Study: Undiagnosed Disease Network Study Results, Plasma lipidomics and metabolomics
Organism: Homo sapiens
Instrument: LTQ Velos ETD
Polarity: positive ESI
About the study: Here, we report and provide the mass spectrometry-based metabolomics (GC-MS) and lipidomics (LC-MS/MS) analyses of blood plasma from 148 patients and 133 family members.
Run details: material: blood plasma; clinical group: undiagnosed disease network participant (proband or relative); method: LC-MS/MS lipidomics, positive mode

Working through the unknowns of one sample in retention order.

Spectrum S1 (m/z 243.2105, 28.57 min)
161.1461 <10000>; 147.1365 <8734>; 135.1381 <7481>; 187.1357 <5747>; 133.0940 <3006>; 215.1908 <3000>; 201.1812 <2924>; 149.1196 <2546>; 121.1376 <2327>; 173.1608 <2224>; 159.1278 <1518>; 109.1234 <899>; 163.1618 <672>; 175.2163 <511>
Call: Composition C18H27+; not identified further. A better scan would help confirm this. Much of the strong signal is not assigned to this ion.

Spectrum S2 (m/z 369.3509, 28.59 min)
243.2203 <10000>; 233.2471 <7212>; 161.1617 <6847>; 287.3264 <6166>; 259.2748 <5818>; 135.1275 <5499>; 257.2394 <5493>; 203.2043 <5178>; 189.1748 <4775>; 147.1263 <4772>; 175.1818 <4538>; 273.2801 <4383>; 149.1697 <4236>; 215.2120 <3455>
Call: Composition C27H45+; not identified further. A better scan would help confirm this. Much of the strong signal is not assigned to this ion.

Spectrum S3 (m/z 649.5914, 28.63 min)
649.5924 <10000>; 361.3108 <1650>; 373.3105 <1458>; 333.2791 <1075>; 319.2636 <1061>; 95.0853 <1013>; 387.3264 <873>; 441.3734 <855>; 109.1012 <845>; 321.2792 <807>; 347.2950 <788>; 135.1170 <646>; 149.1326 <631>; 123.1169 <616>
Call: Peaks explained: 373.3105 C25H41O2+, 361.3108 C24H41O2+, 333.2791 C22H37O2+. Tentatively the lipid CE 18:2 (C45H76O2, [M+H]+). Estimated probability 0.51.

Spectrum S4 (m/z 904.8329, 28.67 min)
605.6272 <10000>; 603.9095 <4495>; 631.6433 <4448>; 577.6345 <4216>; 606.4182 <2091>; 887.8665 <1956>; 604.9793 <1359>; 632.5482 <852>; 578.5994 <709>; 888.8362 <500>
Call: Ion formula probably C57H110NO6+.

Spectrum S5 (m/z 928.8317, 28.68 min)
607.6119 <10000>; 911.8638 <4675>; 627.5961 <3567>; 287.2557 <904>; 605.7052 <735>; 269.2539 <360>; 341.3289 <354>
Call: Composition C59H110NO6+; not identified further. A better scan would help confirm this.

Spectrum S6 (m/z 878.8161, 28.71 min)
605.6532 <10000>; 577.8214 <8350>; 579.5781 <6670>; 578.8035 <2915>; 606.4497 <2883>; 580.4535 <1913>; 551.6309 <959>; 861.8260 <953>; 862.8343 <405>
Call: Ion formula probably C55H108NO6+.

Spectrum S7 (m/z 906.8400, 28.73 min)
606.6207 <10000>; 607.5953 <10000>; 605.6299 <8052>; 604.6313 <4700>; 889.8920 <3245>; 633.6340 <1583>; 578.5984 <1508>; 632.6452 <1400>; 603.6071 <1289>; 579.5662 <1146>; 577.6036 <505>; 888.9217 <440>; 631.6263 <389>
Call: Ion formula probably C57H110NO6+. The selected precursor is its M+2 isotope peak.

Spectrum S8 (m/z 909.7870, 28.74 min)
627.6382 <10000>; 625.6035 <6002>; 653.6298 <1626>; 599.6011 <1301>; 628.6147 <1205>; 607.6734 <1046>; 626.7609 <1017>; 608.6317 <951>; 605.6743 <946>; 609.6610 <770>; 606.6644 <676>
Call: Composition C57H106NaO6+; not identified further. A better scan would help confirm this.

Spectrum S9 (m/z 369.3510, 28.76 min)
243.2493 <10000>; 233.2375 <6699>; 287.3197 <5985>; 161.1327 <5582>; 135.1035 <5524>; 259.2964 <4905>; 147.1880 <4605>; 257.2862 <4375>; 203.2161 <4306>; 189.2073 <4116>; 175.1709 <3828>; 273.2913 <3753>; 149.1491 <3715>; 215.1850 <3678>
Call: Ion formula probably C27H45+. A better scan would help confirm this. Much of the strong signal is not assigned to this ion.

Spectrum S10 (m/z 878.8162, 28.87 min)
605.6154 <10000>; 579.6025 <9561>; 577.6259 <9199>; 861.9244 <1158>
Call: Ion formula probably C55H108NO6+.

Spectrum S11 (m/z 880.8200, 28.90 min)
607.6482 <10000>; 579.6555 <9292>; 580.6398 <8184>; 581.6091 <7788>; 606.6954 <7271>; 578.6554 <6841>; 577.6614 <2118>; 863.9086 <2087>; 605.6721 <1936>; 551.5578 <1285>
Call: Ion formula probably C55H108NO6+. The selected precursor is its M+2 isotope peak.

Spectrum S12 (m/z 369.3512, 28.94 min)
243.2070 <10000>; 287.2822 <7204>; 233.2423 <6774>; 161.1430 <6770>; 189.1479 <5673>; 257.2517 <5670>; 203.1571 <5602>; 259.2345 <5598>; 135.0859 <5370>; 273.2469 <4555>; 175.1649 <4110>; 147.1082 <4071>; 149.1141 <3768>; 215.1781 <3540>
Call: Composition C27H45+; not identified further. A better scan would help confirm this. Much of the strong signal is not assigned to this ion.

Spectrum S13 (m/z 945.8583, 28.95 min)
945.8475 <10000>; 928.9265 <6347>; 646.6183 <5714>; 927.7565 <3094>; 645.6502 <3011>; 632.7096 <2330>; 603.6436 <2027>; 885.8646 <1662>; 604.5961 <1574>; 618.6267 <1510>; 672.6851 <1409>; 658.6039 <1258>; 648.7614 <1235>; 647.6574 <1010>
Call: Ion formula probably C59H113N2O6+. Another ion of the same compound would help confirm this.

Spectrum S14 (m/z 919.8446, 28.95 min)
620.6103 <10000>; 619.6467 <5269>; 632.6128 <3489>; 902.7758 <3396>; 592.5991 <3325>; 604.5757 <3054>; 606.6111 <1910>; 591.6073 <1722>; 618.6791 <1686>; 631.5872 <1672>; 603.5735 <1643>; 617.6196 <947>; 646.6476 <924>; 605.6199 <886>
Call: Ion formula probably C57H111N2O6+. Another ion of the same compound would help confirm this. Estimated probability 0.60.

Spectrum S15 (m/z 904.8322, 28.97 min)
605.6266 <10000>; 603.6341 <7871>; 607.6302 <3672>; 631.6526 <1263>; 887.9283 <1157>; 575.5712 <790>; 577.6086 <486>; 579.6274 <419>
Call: Composition C57H110NO6+; not identified further. A better scan would help confirm this.

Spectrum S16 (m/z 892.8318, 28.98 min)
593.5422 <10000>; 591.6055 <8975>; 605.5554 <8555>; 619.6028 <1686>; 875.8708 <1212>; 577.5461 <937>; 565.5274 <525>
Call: Composition C56H110NO6+; not identified further. A better scan would help confirm this.

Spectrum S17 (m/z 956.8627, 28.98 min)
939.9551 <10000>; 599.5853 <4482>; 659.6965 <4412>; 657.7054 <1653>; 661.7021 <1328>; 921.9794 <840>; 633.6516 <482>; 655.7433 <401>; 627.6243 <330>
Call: Ion formula probably C61H114NO6+.

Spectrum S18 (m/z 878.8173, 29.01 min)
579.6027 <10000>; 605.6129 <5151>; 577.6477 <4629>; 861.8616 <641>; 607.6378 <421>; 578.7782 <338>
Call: Composition C55H108NO6+; not identified further. A better scan would help confirm this.

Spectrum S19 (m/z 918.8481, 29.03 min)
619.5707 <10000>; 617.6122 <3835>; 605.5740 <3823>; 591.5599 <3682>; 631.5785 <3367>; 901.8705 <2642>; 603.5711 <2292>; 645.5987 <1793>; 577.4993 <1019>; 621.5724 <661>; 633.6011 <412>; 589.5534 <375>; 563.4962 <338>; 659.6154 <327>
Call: Ion formula probably C58H112NO6+.

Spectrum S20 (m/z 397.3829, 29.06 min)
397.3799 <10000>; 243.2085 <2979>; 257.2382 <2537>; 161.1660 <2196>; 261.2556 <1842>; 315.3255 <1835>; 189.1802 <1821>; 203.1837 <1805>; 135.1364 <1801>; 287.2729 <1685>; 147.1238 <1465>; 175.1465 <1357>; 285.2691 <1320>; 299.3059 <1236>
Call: Fragments with one fitting formula: 147.1238 C5H15N4O+. Formula: undetermined. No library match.

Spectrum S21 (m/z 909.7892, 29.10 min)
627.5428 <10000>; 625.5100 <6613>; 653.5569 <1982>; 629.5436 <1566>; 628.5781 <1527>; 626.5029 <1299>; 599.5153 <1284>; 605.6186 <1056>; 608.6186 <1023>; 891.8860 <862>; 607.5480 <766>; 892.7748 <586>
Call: Ion formula probably C59H105O6+.

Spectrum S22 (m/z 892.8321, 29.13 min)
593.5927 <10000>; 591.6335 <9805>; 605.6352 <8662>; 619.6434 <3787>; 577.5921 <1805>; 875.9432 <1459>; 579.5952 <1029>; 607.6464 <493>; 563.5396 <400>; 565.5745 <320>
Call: Ion formula probably C56H110NO6+.

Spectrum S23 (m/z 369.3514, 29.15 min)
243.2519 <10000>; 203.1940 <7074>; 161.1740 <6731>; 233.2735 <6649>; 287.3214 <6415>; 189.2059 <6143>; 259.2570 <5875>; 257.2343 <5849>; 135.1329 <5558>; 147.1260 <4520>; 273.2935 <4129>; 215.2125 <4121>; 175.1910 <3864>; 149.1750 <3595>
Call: Ion formula probably C27H45+. A better scan would help confirm this. Much of the strong signal is not assigned to this ion.

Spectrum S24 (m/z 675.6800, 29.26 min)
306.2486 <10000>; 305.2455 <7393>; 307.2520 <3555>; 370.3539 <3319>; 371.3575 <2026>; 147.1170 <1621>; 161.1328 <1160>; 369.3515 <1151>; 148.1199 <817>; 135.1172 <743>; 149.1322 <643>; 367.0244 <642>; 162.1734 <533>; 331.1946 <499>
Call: Fragments with one fitting formula: 161.1328 C12H17+, 149.1322 C11H17+, 147.1170 C11H15+, 135.1172 C10H15+. Formula: undetermined. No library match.

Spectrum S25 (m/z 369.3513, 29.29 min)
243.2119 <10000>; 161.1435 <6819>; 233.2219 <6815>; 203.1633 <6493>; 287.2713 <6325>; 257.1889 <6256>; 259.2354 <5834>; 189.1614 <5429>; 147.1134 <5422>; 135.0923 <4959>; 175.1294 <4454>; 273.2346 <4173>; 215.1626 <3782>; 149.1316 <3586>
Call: Fragments with one fitting formula: 135.0923 C8H11N2+. Formula: undetermined. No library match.

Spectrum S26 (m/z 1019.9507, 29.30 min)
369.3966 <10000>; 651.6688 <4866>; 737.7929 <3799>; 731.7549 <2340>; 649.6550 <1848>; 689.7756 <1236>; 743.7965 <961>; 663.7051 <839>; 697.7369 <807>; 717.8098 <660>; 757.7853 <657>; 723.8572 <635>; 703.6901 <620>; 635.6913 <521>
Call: Ion formula probably C72H123O2+. A better scan would help confirm this. Much of the strong signal is not assigned to this ion.

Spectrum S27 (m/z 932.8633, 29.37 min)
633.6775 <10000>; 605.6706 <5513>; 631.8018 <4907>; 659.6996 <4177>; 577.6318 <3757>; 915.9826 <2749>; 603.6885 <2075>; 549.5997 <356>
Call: Ion formula probably C59H114NO6+.

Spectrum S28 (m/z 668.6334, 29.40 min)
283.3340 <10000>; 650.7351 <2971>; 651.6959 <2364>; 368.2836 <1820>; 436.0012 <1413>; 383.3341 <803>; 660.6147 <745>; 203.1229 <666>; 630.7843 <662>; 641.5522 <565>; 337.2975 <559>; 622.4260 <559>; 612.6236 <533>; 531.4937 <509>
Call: Ion formula probably C45H82NO2+. A better scan would help confirm this.

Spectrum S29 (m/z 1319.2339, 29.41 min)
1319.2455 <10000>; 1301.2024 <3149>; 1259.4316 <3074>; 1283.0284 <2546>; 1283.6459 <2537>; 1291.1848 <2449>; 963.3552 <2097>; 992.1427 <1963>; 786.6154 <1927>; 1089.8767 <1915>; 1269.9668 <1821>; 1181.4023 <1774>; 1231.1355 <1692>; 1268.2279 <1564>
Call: Ion formula probably C90H160NO4+. Another ion of the same compound would help confirm this. Much of the strong signal is not assigned to this ion.
